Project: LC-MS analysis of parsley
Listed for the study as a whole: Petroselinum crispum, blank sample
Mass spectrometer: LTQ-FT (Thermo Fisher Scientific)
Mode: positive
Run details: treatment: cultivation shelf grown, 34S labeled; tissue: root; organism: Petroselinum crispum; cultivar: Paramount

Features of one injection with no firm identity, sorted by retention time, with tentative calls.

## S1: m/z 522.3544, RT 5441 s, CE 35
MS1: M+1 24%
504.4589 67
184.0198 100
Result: Tentative composition C26H53NO7P+. A better scan would help confirm this. Much of the strong signal is not assigned to this ion.

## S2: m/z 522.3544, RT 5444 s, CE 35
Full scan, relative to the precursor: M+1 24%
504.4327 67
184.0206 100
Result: Tentative composition C26H53NO7P+. A better scan would help confirm this. Much of the strong signal is not assigned to this ion.

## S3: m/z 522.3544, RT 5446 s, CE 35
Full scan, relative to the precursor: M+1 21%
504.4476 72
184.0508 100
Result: Tentative composition C26H53NO7P+. A better scan would help confirm this.
